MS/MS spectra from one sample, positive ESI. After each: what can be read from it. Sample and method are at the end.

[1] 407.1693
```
227.107 ... 0.16 [C15H15O2+]
241.086 ... 0.17 [C15H13O3+]
241.123 ... 0.17 [C16H17O2+]
255.100 ... 0.17
269.117 ... 0.21 [C17H17O3+]
283.097 ... 0.18
283.133 ... 0.25 [C18H19O3+]
301.108 ... 0.16 [C17H17O5+]
301.144 ... 0.23 [C18H21O4+]
311.127 ... 0.21 [C19H19O4+ (loss of C2H8O4)]
315.124 ... 0.19
325.144 ... 0.16 [C20H21O4+ (loss of CH6O4)]
329.140 ... 0.28
343.155 ... 0.23 [C20H23O5+ (loss of CH2O2 + H2O)]
357.135 ... 0.19
361.126 ... 0.16
361.166 ... 0.18 [C20H25O6+ (loss of CH2O2)]
371.150 ... 0.18 [C21H23O6+ (loss of 2 H2O)]
375.153 ... 0.23
389.122 ... 0.18
389.163 ... 0.40
407.172 ... 1.00 [precursor]
```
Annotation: C21H27O8+; most likely C21H26O8 as [M+H]+. No structure assigned. Estimated probability 0.84. Observed at 316 s.

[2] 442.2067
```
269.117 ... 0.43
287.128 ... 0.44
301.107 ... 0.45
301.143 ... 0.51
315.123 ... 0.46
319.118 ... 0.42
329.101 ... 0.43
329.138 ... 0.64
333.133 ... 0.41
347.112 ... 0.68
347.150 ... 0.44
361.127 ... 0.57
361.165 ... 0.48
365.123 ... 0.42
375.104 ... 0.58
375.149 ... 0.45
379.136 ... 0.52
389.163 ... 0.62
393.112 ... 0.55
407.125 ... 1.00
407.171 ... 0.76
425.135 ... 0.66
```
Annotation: The ion is C21H32NO9+. A better scan would help confirm this. Observed at 316 s.

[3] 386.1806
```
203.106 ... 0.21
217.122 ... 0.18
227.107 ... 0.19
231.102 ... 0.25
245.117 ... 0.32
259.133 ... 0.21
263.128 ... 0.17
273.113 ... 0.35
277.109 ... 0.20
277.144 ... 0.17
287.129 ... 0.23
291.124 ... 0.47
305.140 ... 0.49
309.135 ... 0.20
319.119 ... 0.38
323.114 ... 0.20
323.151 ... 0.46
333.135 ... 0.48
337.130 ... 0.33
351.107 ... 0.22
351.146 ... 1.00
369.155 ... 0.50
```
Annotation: C18H28NO8+; most likely C18H24O8 as [M+NH4]+. No structure assigned. Observed at 319 s.

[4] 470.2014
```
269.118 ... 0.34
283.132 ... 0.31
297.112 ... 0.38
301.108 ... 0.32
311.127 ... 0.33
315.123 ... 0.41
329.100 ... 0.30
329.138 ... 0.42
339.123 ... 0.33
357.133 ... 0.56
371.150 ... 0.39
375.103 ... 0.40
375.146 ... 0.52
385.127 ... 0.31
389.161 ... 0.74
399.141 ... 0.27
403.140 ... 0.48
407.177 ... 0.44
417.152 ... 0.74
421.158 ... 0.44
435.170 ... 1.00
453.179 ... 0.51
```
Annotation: C22H32NO10+; most likely C22H28O10 as [M+NH4]+. No structure assigned. Observed at 319 s.

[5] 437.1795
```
201.091 ... 0.63 [C13H13O2+]
213.091 ... 0.64 [C14H13O2+]
227.107 ... 0.63 [C15H15O2+]
239.108 ... 0.69
253.123 ... 0.82 [C17H17O2+]
269.117 ... 0.62 [C17H17O3+]
271.097 ... 0.68 [C16H15O4+]
295.132 ... 0.64 [C19H19O3+]
299.128 ... 0.73 [C18H19O4+]
313.112 ... 0.83
313.140 ... 0.81
327.123 ... 0.73 [C19H19O5+]
341.139 ... 0.90 [C20H21O5+ (loss of C2H8O4)]
345.134 ... 0.79 [C19H21O6+ (loss of C3H8O3)]
359.110 ... 0.85
359.152 ... 0.83
373.169 ... 0.68
387.148 ... 0.72
401.161 ... 0.68 [C22H25O7+ (loss of 2 H2O)]
405.169 ... 0.75
419.133 ... 1.00
419.180 ... 0.90
```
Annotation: The ion is C22H29O9+. Estimated probability 0.97. Observed at 322 s.

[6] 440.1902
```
227.106 ... 0.26 [C15H15O2+]
239.108 ... 0.27
253.123 ... 0.26
257.118 ... 0.30 [C16H17O3+]
281.117 ... 0.28 [C18H17O3+]
299.128 ... 0.43 [C18H19O4+]
313.107 ... 0.25 [C18H17O5+]
313.144 ... 0.32 [C19H21O4+]
317.139 ... 0.26 [C18H21O5+]
327.123 ... 0.49 [C19H19O5+]
331.118 ... 0.28 [C18H19O6+]
341.138 ... 0.26 [C20H21O5+ (loss of CH9NO4)]
345.134 ... 0.51 [C19H21O6+ (loss of C2H9NO3)]
359.149 ... 0.59 [C20H23O6+ (loss of CH7NO3)]
363.144 ... 0.33 [C19H23O7+ (loss of C2H7NO2)]
373.129 ... 0.42 [C20H21O7+ (loss of CH9NO2)]
377.163 ... 0.39
387.141 ... 0.50
387.188 ... 0.26 [C18H29NO8+•]
391.141 ... 0.36
405.156 ... 1.00
423.168 ... 0.65
```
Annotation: The ion is C21H30NO9+. Estimated probability 0.99. Observed at 323 s.

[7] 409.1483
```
173.096 ... 0.12 [C12H13O+]
211.112 ... 0.13 [C15H15O+]
227.107 ... 0.12 [C15H15O2+]
229.122 ... 0.12 [C15H17O2+]
243.101 ... 0.12 [C15H15O3+]
257.117 ... 0.15 [C16H17O3+]
271.097 ... 0.12 [C16H15O4+]
271.133 ... 0.13 [C17H19O3+]
285.112 ... 0.17 [C17H17O4+]
299.128 ... 0.13 [C18H19O4+]
303.123 ... 0.14 [C17H19O5+]
313.107 ... 0.15 [C18H17O5+ (loss of C2H8O4)]
313.144 ... 0.15 [C19H21O4+ (loss of CH4O5)]
317.139 ... 0.12 [C18H21O5+ (loss of C2H4O4)]
331.118 ... 0.21 [C18H19O6+ (loss of C2H6O3)]
345.134 ... 0.15 [C19H21O6+ (loss of CH2O2 + H2O)]
349.130 ... 0.12
359.109 ... 0.12
377.122 ... 0.13
391.133 ... 0.18
391.184 ... 0.14
409.148 ... 1.00 [precursor]
```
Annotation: C20H25O9+; most likely C20H24O9 as [M+H]+. No structure assigned. Estimated probability 0.90. Observed at 328 s.

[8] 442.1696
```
255.102 ... 0.42
269.117 ... 0.41 [C17H17O3+]
287.127 ... 0.45 [C17H19O4+]
301.107 ... 0.41 [C17H17O5+]
301.143 ... 0.47 [C18H21O4+]
319.117 ... 0.40 [C17H19O6+]
329.101 ... 0.43 [C18H17O6+]
329.139 ... 0.66 [C19H21O5+]
333.133 ... 0.41 [C18H21O6+]
343.154 ... 0.44
347.112 ... 0.60 [C18H19O7+ (loss of C2H9NO3)]
347.150 ... 0.54 [C19H23O6+ (loss of CH5NO4)]
361.128 ... 0.51 [C19H21O7+ (loss of CH7NO3)]
361.166 ... 0.54
375.101 ... 0.44
375.147 ... 0.51
379.135 ... 0.60
389.162 ... 0.68
393.112 ... 0.53
407.132 ... 0.80
407.179 ... 1.00
425.143 ... 0.46
```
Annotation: C20H28NO10+; most likely C20H24O10 as [M+NH4]+. No structure assigned. Estimated probability 0.96. Observed at 329 s.

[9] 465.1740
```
109.065 ... 0.09 [C7H9O+]
211.112 ... 0.08 [C15H15O+]
227.107 ... 0.09 [C15H15O2+]
253.123 ... 0.11 [C17H17O2+]
281.117 ... 0.09 [C18H17O3+]
295.097 ... 0.08
295.133 ... 0.09 [C19H19O3+]
299.128 ... 0.10 [C18H19O4+]
309.112 ... 0.10
323.129 ... 0.09 [C20H19O4+]
327.123 ... 0.10 [C19H19O5+]
341.140 ... 0.11
355.118 ... 0.07 [C20H19O6+]
355.154 ... 0.08 [C21H23O5+]
369.133 ... 0.15 [C21H21O6+ (loss of C2H8O4)]
387.146 ... 0.15
401.160 ... 0.11 [C22H25O7+ (loss of CH2O2 + H2O)]
415.138 ... 0.11 [C22H23O8+ (loss of CH6O2)]
429.148 ... 0.10
433.154 ... 0.17
447.167 ... 0.19
465.177 ... 1.00 [precursor]
```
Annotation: Tentative composition C23H29O10+. A better scan would help confirm this. Estimated probability 0.79. Observed at 329 s.

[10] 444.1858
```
243.102 ... 0.40 [C15H15O3+]
257.118 ... 0.36
271.097 ... 0.44
285.112 ... 0.41 [C17H17O4+]
289.107 ... 0.51
299.091 ... 0.35 [C17H15O5+]
303.123 ... 0.57 [C17H19O5+]
317.102 ... 0.35 [C17H17O6+]
317.139 ... 0.39 [C18H21O5+]
321.133 ... 0.41 [C17H21O6+]
331.118 ... 0.76 [C18H19O6+]
331.154 ... 0.34 [C19H23O5+]
349.128 ... 0.87 [C18H21O7+ (loss of C2H9NO3)]
359.110 ... 0.37
363.144 ... 0.65 [C19H23O7+ (loss of CH7NO3)]
367.138 ... 0.42 [C18H23O8+ (loss of C2H7NO2)]
377.123 ... 0.71 [C19H21O8+ (loss of CH9NO2)]
381.155 ... 0.52 [C19H25O8+ (loss of CH5NO2)]
391.135 ... 0.61
395.132 ... 0.67
409.146 ... 1.00
427.158 ... 0.42
```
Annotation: The ion is C20H30NO10+. Estimated probability 1.00. Observed at 335 s.

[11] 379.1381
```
157.101 ... 0.13 [C12H13+]
199.112 ... 0.12 [C14H15O+]
213.128 ... 0.13 [C15H17O+]
227.106 ... 0.16 [C15H15O2+]
241.122 ... 0.16 [C16H17O2+]
255.102 ... 0.16 [C16H15O3+]
255.138 ... 0.18 [C17H19O2+]
269.117 ... 0.13 [C17H17O3+]
273.112 ... 0.18 [C16H17O4+]
283.133 ... 0.15 [C18H19O3+ (loss of CH4O5)]
287.129 ... 0.16 [C17H19O4+ (loss of C2H4O4)]
297.148 ... 0.12
301.108 ... 0.14 [C17H17O5+ (loss of C2H6O3)]
301.144 ... 0.19 [C18H21O4+ (loss of CH2O4)]
315.123 ... 0.17 [C18H19O5+ (loss of CH2O2 + H2O)]
315.159 ... 0.19
333.133 ... 0.16 [C18H21O6+ (loss of CH2O2)]
333.170 ... 0.13
343.155 ... 0.19
361.128 ... 0.19 [C19H21O7+ (loss of H2O)]
361.166 ... 0.21
379.137 ... 1.00 [precursor]
```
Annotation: Tentative composition C19H23O8+. Estimated probability 0.81. Observed at 338 s.

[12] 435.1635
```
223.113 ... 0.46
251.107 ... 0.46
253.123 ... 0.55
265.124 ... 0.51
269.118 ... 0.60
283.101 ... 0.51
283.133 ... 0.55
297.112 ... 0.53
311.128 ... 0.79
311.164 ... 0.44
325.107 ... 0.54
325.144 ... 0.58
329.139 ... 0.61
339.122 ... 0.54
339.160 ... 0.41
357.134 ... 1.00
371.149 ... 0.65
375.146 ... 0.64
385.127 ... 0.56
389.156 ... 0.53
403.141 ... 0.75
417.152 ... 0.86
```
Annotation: Likely metal adduct ion. Estimated probability 0.58. Observed at 339 s.

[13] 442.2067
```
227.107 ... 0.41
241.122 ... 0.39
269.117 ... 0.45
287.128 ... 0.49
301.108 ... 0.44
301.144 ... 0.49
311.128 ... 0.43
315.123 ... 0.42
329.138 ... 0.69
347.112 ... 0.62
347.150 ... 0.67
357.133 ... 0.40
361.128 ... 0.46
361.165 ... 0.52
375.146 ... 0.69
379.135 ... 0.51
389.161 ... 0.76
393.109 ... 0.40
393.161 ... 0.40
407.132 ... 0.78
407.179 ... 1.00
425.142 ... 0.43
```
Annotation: C21H32NO9+; most likely C21H28O9 as [M+NH4]+. No structure assigned. Observed at 339 s.

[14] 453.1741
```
211.112 ... 0.65 [C15H15O+]
213.092 ... 0.58 [C14H13O2+]
227.107 ... 0.76 [C15H15O2+]
241.122 ... 0.56 [C16H17O2+]
243.100 ... 0.58
255.101 ... 0.75 [C16H15O3+]
269.117 ... 0.76 [C17H17O3+]
273.113 ... 0.57 [C16H17O4+]
283.133 ... 0.74 [C18H19O3+]
287.128 ... 0.57 [C17H19O4+]
297.112 ... 1.00
311.127 ... 0.72 [C19H19O4+]
315.123 ... 0.80 [C18H19O5+]
329.139 ... 0.98 [C19H21O5+]
339.123 ... 0.67 [C20H19O5+]
343.155 ... 0.62 [C20H23O5+]
357.133 ... 1.00 [C20H21O6+ (loss of C2H8O4)]
361.129 ... 0.57 [C19H21O7+ (loss of C3H8O3)]
375.144 ... 0.83 [C20H23O7+ (loss of C2H6O3)]
403.140 ... 0.64
421.157 ... 0.60
435.164 ... 0.98 [C22H27O9+ (loss of H2O)]
```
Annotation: C22H29O10+; most likely C22H28O10 as [M+H]+. No structure assigned. Estimated probability 0.84. Observed at 341 s.

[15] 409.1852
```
215.107 ... 0.66 [C14H15O2+]
225.092 ... 0.63
225.127 ... 0.62 [C16H17O+]
229.122 ... 0.64 [C15H17O2+]
243.101 ... 0.80 [C15H15O3+]
253.122 ... 0.71
257.117 ... 0.81 [C16H17O3+]
271.097 ... 0.74
271.133 ... 0.74 [C17H19O3+]
285.112 ... 0.92
299.128 ... 0.82 [C18H19O4+]
303.123 ... 0.73 [C17H19O5+]
313.144 ... 0.89 [C19H21O4+ (loss of C2H8O4)]
331.117 ... 0.96 [C18H19O6+ (loss of C3H10O2)]
331.155 ... 0.67
345.133 ... 0.70 [C19H21O6+ (loss of C2H8O2)]
345.171 ... 0.73 [C20H25O5+ (loss of CH2O2 + H2O)]
373.165 ... 0.68 [C21H25O6+ (loss of 2 H2O)]
377.121 ... 0.70
391.130 ... 0.82
391.183 ... 0.74
409.188 ... 1.00 [precursor]
```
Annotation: C21H29O8+; most likely C21H28O8 as [M+H]+. No structure assigned. Estimated probability 0.89. Observed at 344 s.

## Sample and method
Source given for the study: environmental samples
Instrument: Q Exactive
Study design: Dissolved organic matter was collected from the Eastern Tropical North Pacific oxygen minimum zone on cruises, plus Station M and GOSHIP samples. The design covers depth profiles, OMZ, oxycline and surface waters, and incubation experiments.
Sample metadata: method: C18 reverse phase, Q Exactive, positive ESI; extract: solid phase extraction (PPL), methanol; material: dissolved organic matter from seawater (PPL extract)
Study: Lab ETNP 2017 and 2018
Tags: DOM, marine metabolomes
